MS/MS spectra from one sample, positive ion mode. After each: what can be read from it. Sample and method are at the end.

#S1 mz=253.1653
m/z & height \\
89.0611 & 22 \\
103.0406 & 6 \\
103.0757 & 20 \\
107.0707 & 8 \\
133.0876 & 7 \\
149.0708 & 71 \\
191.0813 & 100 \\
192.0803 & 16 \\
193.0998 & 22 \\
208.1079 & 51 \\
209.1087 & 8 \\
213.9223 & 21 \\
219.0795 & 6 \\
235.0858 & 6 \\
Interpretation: Ion formula C11H25O6+; adduct and structure open. This scan alone may not settle the call. Some main peaks are unassigned, so the spectrum may be mixed. Eluted at 1.2 min.

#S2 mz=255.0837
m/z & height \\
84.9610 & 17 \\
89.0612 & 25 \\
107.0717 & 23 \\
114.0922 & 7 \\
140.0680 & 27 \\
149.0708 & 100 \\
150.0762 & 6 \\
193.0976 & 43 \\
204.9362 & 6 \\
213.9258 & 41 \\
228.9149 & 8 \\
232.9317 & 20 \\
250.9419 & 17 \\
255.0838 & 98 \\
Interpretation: Best ion formula, uncertain: C10H16NaO6+. Another ion of the same compound would help confirm this. Some main peaks are unassigned, so the spectrum may be mixed. Eluted at 1.5 min.

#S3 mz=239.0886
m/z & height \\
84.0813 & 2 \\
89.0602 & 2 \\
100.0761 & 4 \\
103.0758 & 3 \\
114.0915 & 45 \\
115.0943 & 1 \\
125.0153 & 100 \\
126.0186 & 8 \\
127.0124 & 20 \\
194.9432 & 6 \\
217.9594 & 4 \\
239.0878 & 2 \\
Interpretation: Ion formula C10H16NaO5+; adduct and structure open. Another ion of the same compound would help confirm this. Some main peaks are unassigned, so the spectrum may be mixed. Eluted at 1.4 min.

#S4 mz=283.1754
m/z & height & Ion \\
87.0452 & 4 & C4H7O2+ \\
88.0405 & 4 &  \\
89.0603 & 100 & C4H9O2+ \\
99.0453 & 7 &  \\
103.0765 & 4 & C5H11O2+ \\
133.0861 & 50 &  \\
149.0729 & 5 &  \\
171.9834 & 5 &  \\
173.9972 & 41 &  \\
177.1145 & 13 &  \\
186.0000 & 6 &  \\
189.9947 & 13 &  \\
239.1517 & 12 &  \\
262.0131 & 45 &  \\
Interpretation: Tentatively Hexaethylene glycol, OCCOCCOCCOCCOCCOCCO (C12H26O7, [M+H]+). Likely class: Organooxygen compounds. Eluted at 1.4 min.
Possible structures for C12H26O7 [M+H]+ (probability): Hexaethylene glycol, OCCOCCOCCOCCOCCOCCO, p=68%; not listed, p=32%

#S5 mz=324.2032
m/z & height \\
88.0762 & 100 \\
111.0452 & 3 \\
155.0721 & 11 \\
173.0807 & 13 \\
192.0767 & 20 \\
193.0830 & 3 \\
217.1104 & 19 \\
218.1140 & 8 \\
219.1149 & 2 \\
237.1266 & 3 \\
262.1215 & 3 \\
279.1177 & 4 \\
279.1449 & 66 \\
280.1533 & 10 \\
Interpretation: Mass differences fit C2H7N to 279.1449. Small ions: 88.0762 C4H10NO+. Eluted at 1.1 min.

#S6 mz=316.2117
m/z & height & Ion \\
81.0713 & 4 &  \\
84.0814 & 5 & C5H10N+ \\
85.0663 & 4 &  \\
99.0457 & 3 &  \\
102.0918 & 46 & C5H12NO+ \\
103.0962 & 4 &  \\
115.0392 & 5 & C5H7O3+ \\
123.1169 & 12 & C9H15+ \\
159.0652 & 19 & C7H11O4+ \\
176.0943 & 16 &  \\
184.1719 & 3 &  \\
216.1230 & 73 & C10H18NO4+ \\
217.1262 & 11 &  \\
316.2116 & 100 & C16H30NO5+ precursor \\
Interpretation: Tentatively COC(=O)CCC(=O)OCCN1C(C)(C)CC(O)CC1(C)C (C16H29NO5, [M+H]+). Eluted at 1.3 min.
Possible structures for C16H29NO5 [M+H]+ (probability): COC(=O)CCC(=O)OCCN1C(C)(C)CC(O)CC1(C)C, p=64%; C=C(CC(=O)OC)OOCCN1C(C)(C)CC(O)CC1(C)C, p=6%; COC(=O)CCC(=O)OCCN1C(C)(C)CCC(O)C1(C)C, p=3%; not listed, p=27%

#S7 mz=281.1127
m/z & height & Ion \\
87.0455 & 6 &  \\
88.0769 & 10 & C4H10NO+ \\
89.0602 & 50 & C4H9O2+ \\
107.0717 & 27 &  \\
133.0877 & 16 &  \\
147.0567 & 7 &  \\
175.0518 & 7 &  \\
192.0795 & 6 &  \\
193.0817 & 6 & C6H13N2O5+ loss of C7H4 \\
193.0997 & 33 &  \\
219.0762 & 100 & C11H11N2O3+ loss of C2H6O2 \\
220.0819 & 5 &  \\
237.0905 & 37 &  \\
237.1362 & 6 &  \\
Interpretation: Best ion formula, uncertain: C13H17N2O5+. This scan alone may not settle the call. Eluted at 1.2 min.
Possible structures for C13H18N2O6 [M+H-H2O]+ (probability): Cc1ccc(NC(=O)OCCO)cc1NC(=O)OCCO, p=16%; not listed, p=84%

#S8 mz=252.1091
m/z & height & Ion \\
87.0446 & 16 & C4H7O2+ \\
89.0602 & 25 & C4H9O2+ \\
103.0393 & 24 & C4H7O3+ \\
103.0756 & 24 & C5H11O2+ \\
133.0875 & 20 &  \\
149.0708 & 21 & C8H9N2O+ \\
175.0499 & 23 & C9H7N2O2+ loss of CH7N3O \\
191.0812 & 52 &  \\
192.0765 & 100 & C9H10N3O2+ loss of CH4N2O \\
208.1078 & 26 &  \\
209.1066 & 34 &  \\
235.0827 & 49 & C10H11N4O3+ loss of NH3 \\
236.1041 & 12 &  \\
252.1090 & 11 & C10H14N5O3+ precursor \\
Interpretation: Ion C10H14N5O3+, likely [M+H]+ of C10H13N5O3; structure open. Eluted at 1.0 min.

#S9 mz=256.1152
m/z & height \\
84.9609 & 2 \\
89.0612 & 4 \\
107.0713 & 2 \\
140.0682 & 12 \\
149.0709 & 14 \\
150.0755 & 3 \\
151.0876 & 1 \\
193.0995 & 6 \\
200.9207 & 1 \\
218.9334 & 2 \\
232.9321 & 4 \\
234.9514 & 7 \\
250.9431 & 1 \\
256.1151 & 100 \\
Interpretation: Ion formula C10H19NNaO5+; adduct and structure open. This scan alone may not settle the call. Eluted at 1.1 min.

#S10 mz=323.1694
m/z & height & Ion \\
85.0659 & 3 &  \\
88.0761 & 51 &  \\
111.0456 & 26 &  \\
129.0558 & 8 &  \\
155.0702 & 49 &  \\
156.0753 & 4 &  \\
173.0808 & 52 & C8H13O4+ \\
192.0770 & 15 & C11H12O3+• \\
199.0987 & 4 &  \\
217.1068 & 100 & C10H17O5+ \\
218.1145 & 13 &  \\
237.1254 & 3 &  \\
261.1364 & 4 &  \\
279.1451 & 37 & C12H23O7+ loss of C2H4O \\
Interpretation: Best ion formula, uncertain: C14H27O8+. Eluted at 1.2 min.

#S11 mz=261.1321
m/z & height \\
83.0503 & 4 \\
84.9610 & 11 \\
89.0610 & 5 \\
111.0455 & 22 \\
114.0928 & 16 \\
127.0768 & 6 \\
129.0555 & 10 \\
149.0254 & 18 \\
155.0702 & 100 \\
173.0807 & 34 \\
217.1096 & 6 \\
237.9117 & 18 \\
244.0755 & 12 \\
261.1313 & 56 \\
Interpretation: Probably not a sample metabolite as such: magnesium adduct ion, MgC12H19N3O2+. Eluted at 1.5 min.

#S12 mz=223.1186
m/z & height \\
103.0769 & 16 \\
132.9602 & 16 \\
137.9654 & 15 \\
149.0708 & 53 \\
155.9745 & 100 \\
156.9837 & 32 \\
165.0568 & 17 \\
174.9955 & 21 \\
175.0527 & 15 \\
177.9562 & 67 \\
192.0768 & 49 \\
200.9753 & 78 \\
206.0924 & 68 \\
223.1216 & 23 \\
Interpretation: Ion formula C9H19O6+; adduct and structure open. This scan alone may not settle the call. Some main peaks are unassigned, so the spectrum may be mixed. Eluted at 1.1 min.

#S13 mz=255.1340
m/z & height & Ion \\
84.9610 & 5 &  \\
89.0603 & 15 & C4H9O2+ \\
107.0719 & 16 & C7H9N+• \\
121.0775 & 4 &  \\
124.0768 & 2 &  \\
140.0684 & 11 &  \\
149.0709 & 100 & C8H9N2O+ \\
150.0746 & 10 &  \\
167.0829 & 4 &  \\
193.0973 & 32 & C10H13N2O2+ loss of C2H6O2 \\
194.1031 & 4 &  \\
213.9259 & 12 &  \\
232.9304 & 4 &  \\
250.9416 & 4 &  \\
Interpretation: Best ion formula, uncertain: C12H19N2O4+. This spectrum alone may not be enough to confirm it. Eluted at 1.4 min.
Possible structures for C12H18N2O4 [M+H]+ (probability): Cc1ccc(NC(=O)OCCOCCO)cc1N, p=11%; Cc1ccc(N)cc1NC(=O)OCCOCCO, p=8%; not listed, p=81%

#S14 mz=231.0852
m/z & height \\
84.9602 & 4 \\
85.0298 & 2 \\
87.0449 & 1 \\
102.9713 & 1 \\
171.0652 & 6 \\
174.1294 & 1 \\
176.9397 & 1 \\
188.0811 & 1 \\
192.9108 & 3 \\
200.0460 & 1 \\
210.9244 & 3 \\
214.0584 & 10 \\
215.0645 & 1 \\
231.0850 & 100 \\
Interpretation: Best ion formula, uncertain: C9H12N4NaO2+. This scan alone may not settle the call. Eluted at 1.1 min.

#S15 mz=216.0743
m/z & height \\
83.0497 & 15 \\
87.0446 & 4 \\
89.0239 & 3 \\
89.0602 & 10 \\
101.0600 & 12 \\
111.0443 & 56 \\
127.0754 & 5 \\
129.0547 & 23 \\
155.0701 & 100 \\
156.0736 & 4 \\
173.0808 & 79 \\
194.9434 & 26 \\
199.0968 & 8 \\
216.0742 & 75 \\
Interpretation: Best ion formula, uncertain: C9H11N3NaO2+. Another ion of the same compound would help confirm this. Eluted at 1.2 min.

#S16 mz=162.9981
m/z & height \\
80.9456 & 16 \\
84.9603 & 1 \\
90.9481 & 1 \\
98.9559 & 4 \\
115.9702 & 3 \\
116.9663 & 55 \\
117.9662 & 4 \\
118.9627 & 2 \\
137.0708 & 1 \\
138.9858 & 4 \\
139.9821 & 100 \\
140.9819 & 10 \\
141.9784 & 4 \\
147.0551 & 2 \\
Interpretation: Reads as inorganic or metal-containing ion. Eluted at 1.2 min.

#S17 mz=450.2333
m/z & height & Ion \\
83.0502 & 2 &  \\
111.0456 & 12 &  \\
127.0766 & 2 &  \\
155.0702 & 93 &  \\
156.0737 & 8 &  \\
173.0809 & 21 & C8H13O4+ \\
199.0978 & 2 &  \\
217.1071 & 17 & C10H17O5+ \\
261.1361 & 2 &  \\
389.1815 & 11 & C18H29O9+ loss of C2H7NO \\
433.1504 & 3 &  \\
433.2068 & 100 & C20H33O10+ loss of NH3 \\
434.2100 & 27 &  \\
435.2157 & 2 &  \\
Interpretation: [M+NH4]+ of C20H32O10, probably 1,4,7,14,17,20-hexaoxacyclohexacosane-8,13,21,26-tetrone, O=C1CCCCC(=O)OCCOCCOC(=O)CCCCC(=O)OCCOCCO1. Likely class: Carboxylic acids and derivatives. Eluted at 1.4 min.
Possible structures for C20H32O10 [M+NH4]+ (probability): 1,4,7,14,17,20-hexaoxacyclohexacosane-8,13,21,26-tetrone, O=C1CCCCC(=O)OCCOCCOC(=O)CCCCC(=O)OCCOCCO1, p=74%; not listed, p=26%

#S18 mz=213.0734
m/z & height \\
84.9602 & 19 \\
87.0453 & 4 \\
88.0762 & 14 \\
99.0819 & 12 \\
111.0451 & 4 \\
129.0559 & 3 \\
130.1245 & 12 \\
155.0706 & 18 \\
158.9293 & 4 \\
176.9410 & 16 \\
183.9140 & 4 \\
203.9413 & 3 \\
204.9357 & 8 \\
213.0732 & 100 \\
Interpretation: Best ion formula, uncertain: C8H14NaO5+. This scan alone may not settle the call. Eluted at 1.3 min.

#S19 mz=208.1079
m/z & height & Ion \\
89.0602 & 10 &  \\
103.0757 & 17 & C5H11O2+ \\
121.0776 & 4 &  \\
147.0551 & 9 & C8H7N2O+ loss of C2H7NO \\
149.0605 & 8 & C9H9O2+ loss of CH5N3 \\
149.0707 & 55 & C8H9N2O+ loss of C2H5NO \\
149.1091 & 12 &  \\
150.0748 & 5 &  \\
184.9718 & 7 &  \\
185.9277 & 7 &  \\
191.0813 & 100 & C10H11N2O2+ loss of NH3 \\
191.1175 & 26 &  \\
192.0804 & 16 &  \\
203.9380 & 25 &  \\
Interpretation: Best ion formula, uncertain: C10H14N3O2+. Eluted at 1.2 min.

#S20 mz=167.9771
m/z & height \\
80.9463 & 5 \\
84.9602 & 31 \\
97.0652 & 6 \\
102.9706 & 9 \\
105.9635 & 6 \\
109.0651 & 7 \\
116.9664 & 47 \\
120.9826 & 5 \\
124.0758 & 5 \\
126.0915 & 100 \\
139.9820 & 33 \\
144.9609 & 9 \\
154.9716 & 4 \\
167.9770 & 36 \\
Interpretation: Reads as inorganic or metal-containing ion. Eluted at 1.0 min.

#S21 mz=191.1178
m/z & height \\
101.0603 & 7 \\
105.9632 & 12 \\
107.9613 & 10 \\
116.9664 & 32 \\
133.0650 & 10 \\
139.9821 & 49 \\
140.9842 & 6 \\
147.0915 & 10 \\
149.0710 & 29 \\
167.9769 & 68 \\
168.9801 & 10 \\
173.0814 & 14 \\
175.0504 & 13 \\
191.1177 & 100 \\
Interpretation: Best ion formula, uncertain: C11H15N2O+. This scan alone may not settle the call. Some main peaks are unassigned, so the spectrum may be mixed. Eluted at 1.1 min.

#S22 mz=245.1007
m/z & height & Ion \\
111.0452 & 1 &  \\
114.0916 & 47 & C6H12NO+ \\
115.0962 & 3 &  \\
124.0881 & 1 &  \\
149.0729 & 2 &  \\
155.0723 & 5 &  \\
158.1175 & 10 &  \\
175.0076 & 2 &  \\
188.0819 & 1 &  \\
203.0255 & 2 &  \\
214.0621 & 14 &  \\
215.0642 & 2 &  \\
228.0775 & 3 &  \\
245.1004 & 100 & C10H14N4NaO2+ precursor \\
Interpretation: Best ion formula, uncertain: C10H14N4NaO2+. This scan alone may not settle the call. Eluted at 1.3 min.

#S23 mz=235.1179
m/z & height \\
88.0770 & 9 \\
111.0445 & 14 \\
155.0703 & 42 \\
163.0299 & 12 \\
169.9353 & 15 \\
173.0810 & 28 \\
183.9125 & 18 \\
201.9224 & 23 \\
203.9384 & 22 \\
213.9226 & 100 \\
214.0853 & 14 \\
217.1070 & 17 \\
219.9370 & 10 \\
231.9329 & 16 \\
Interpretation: Ion C10H19O6+, likely [M+H]+ of C10H18O6; structure open. Some main peaks are unassigned, so the spectrum may be mixed. Eluted at 1.3 min.

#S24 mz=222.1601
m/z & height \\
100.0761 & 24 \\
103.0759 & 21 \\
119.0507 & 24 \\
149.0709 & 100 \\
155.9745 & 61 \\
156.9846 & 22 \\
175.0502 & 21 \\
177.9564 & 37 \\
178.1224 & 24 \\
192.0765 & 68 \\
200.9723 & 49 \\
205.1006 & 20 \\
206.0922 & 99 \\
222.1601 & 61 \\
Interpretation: Ion C12H20N3O+, likely [M+H]+ of C12H19N3O; structure open. Some main peaks are unassigned, so the spectrum may be mixed. Eluted at 1.3 min.

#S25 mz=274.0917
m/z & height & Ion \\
84.9608 & 4 &  \\
188.0793 & 40 & C8H11N3NaO+ loss of C2H2N2O2 \\
189.0851 & 3 &  \\
214.0587 & 45 & C9H9N3NaO2+ loss of CH4N2O \\
215.0633 & 4 &  \\
217.1054 & 5 &  \\
231.0855 & 26 & C9H12N4NaO2+ loss of HNCO \\
232.9311 & 4 &  \\
250.9055 & 2 &  \\
250.9418 & 4 &  \\
252.8759 & 3 &  \\
257.0641 & 40 & C10H10N4NaO3+ loss of NH3 \\
258.0689 & 3 &  \\
274.0894 & 100 & C10H13N5NaO3+ precursor \\
Interpretation: Ion C10H13N5NaO3+, likely [M+Na]+ of C10H13N5O3; structure open. Another ion of the same compound would help confirm this. Eluted at 1.1 min.

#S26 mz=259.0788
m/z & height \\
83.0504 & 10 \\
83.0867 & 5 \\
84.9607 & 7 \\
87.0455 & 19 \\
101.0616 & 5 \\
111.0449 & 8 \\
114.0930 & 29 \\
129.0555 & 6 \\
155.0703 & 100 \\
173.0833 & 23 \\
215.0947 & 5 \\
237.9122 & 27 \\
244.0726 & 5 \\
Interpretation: Small ions: 129.0555 C6H9O3+. Eluted at 1.3 min.

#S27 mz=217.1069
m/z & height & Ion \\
83.0497 & 19 & C5H7O+ \\
89.0611 & 9 &  \\
101.0600 & 14 & C5H9O2+ \\
111.0443 & 58 & C6H7O2+ \\
127.0755 & 5 & C7H11O2+ loss of C3H6O3 \\
129.0546 & 23 & C6H9O3+ loss of C4H8O2 \\
155.0701 & 100 &  \\
156.0756 & 12 &  \\
170.1174 & 6 &  \\
173.0808 & 82 & C8H13O4+ loss of C2H4O \\
174.0867 & 8 &  \\
194.9434 & 37 &  \\
199.0970 & 7 & C10H15O4+ loss of H2O \\
217.1065 & 82 & C10H17O5+ precursor \\
Interpretation: Tentatively Lactone G (AA-DEG), O=C1CCCCC(=O)OCCOCCO1 (C10H16O5, [M+H]+). Eluted at 1.4 min.
Possible structures for C10H16O5 [M+H]+ (probability): Lactone G (AA-DEG), O=C1CCCCC(=O)OCCOCCO1, p=62%; not listed, p=38%

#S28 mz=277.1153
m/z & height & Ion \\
84.9610 & 3 &  \\
88.0762 & 39 & C4H10NO+ \\
149.0235 & 23 & C8H5O3+ \\
173.0827 & 3 &  \\
192.0793 & 9 &  \\
197.8937 & 4 &  \\
213.9239 & 5 &  \\
215.9039 & 4 &  \\
250.0531 & 4 &  \\
253.8842 & 9 &  \\
254.9139 & 10 &  \\
261.1362 & 3 &  \\
272.9241 & 6 &  \\
277.1154 & 100 & C12H18N2NaO4+ precursor \\
Interpretation: Tentatively Cc1ccc(NC(=O)OCCOCCO)cc1N or a related isomer (C12H18N2O4, [M+Na]+). Likely class: Benzene and substituted derivatives. Another ion of the same compound would help confirm this. Eluted at 1.2 min.

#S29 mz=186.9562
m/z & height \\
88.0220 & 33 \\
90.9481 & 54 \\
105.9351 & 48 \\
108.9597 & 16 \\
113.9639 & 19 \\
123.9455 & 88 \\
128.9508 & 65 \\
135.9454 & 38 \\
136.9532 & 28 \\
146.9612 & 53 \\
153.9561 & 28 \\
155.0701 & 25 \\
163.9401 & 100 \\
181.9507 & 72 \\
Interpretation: Reads as inorganic or metal-containing ion. Eluted at 1.2 min.

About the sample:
Organism or sample type: Homo sapiens
Instrument: Q Exactive
Study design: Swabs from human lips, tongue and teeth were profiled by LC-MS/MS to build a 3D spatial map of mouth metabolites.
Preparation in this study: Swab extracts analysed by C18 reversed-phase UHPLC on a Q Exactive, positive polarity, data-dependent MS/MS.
Method: C18 RP-UHPLC, Q Exactive, positive mode
Material: mouth swab
Data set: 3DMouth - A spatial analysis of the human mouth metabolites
